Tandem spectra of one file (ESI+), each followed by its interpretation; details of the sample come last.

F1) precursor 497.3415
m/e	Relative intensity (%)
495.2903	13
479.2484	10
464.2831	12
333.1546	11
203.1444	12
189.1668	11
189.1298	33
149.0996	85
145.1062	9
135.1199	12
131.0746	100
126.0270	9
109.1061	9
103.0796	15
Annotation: Best ion formula, uncertain: C27H49N2O4S+. Another ion of the same compound would help confirm this. Estimated probability 0.53. tR 5.3 min.
Peak formulas, by exact mass: m/z 145.1062 C8H17S+; m/z 149.0996 C7H17OS+; m/z 189.1298 C13H17O+; m/z 189.1668 C11H25S+; m/z 203.1444 C14H19O+

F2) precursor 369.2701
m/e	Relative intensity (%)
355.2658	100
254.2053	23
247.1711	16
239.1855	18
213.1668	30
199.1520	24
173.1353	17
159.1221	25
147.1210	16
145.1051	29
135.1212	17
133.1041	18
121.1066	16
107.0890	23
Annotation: Tentative formulas, best first: C19H37N4OS+ 0.11. tR 5.6 min.

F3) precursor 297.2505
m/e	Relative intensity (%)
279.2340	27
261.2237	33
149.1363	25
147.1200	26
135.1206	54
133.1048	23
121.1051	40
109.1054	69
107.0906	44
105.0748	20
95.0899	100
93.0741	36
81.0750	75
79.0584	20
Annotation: No confident match or formula. tR 5.8 min.

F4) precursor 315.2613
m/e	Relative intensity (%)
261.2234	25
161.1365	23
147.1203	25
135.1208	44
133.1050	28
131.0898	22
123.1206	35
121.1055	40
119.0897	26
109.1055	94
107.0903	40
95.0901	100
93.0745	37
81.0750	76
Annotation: No annotation. tR 5.8 min.

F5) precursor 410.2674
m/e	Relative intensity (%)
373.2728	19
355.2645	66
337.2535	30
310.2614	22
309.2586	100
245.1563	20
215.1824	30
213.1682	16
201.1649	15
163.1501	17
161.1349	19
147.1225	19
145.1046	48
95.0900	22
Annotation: Not annotated. tR 5.9 min.

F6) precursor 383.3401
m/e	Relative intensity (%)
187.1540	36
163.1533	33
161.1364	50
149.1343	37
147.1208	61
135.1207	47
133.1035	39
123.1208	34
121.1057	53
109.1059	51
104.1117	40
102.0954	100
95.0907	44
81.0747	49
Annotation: Not annotated. tR 5.9 min.

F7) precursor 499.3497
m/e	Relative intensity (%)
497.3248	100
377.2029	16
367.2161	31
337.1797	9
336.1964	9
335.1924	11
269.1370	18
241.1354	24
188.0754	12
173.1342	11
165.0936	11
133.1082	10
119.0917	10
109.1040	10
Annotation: Unassigned. tR 6.0 min.

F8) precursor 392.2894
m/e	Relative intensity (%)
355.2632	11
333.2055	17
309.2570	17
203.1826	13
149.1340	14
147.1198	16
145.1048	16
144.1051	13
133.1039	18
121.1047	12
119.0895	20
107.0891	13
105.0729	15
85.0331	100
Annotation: Best ion formula, uncertain: C24H39O4+. The selected precursor is its M+1 isotope peak. tR 6.1 min.

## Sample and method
Organism: Mus musculus
MS platform: impact
Sample metadata: extract: 50% methanol; health: healthy; infection phase: post; method: LC-MS C18 positive ESI, maXis Impact; treatment: uninfected control; latitude and longitude as deposited: 32.84 N, 117.26 W; material: feces; time: day 28 post-infection
MassIVE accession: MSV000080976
